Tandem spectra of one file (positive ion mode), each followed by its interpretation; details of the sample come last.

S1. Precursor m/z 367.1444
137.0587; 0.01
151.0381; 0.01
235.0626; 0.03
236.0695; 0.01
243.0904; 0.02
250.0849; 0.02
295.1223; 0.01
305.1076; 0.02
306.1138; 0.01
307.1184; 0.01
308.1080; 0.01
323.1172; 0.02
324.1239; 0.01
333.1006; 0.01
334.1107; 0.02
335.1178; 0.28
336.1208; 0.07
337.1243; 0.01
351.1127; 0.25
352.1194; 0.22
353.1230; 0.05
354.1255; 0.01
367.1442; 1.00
Likely formula C24H18N2O2 ([M+H]+, ion C24H19N2O2+). Confidence 0.85. Retention time: 4.9 min.
Peak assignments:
- 367.1442 C24H19N2O2+ (precursor)
- 352.1194 C23H16N2O2+•
- 351.1127 C23H15N2O2+ (loss of CH4)
- 335.1178 C23H15N2O+ (loss of CH4O)
- 323.1172 C22H15N2O+ (loss of C2H4O)
- 305.1076 C22H13N2+ (loss of C2H6O2)
- 250.0849 C16H12NO2+
- 243.0904 C17H11N2+
- 235.0626 C15H9NO2+•

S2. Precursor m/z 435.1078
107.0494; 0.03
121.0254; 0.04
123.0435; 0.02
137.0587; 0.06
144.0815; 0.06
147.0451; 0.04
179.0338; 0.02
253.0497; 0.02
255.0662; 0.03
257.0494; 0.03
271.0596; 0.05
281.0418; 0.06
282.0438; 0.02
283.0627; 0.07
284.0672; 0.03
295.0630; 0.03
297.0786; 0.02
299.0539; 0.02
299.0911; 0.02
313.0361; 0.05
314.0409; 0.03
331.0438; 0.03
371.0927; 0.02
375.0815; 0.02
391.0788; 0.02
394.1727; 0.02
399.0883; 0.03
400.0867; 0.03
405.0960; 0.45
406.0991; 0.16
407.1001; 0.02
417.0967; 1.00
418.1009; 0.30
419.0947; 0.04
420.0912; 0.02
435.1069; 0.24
Mass differences fit H2O to 417.0967, CH2O to 405.0960. Formula: undetermined. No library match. Retention time: 5.1 min.

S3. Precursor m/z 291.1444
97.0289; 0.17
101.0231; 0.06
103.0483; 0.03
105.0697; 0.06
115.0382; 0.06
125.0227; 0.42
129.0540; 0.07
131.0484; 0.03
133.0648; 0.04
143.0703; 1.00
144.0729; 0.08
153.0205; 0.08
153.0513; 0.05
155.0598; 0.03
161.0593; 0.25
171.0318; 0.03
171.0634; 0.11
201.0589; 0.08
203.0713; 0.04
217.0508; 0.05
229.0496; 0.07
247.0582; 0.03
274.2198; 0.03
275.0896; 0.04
Low-mass fragments fit 143.0703 C7H11O3+, 129.0540 C6H9O3+, 115.0382 C5H7O3+, 101.0231 C4H5O3+, 97.0289 C5H5O2+. Ranked ion formulas (unconfirmed): C14H19N4O3+, score 0.15. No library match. Retention time: 5.1 min.

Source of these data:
Source given for the study: food metagenome
MS platform: maXis
This injection: extract: ethanol-water; method: C18 reverse phase, positive ESI, maXis Impact HD; material: food
Data set: GFOP - Food - Plate1-26;28
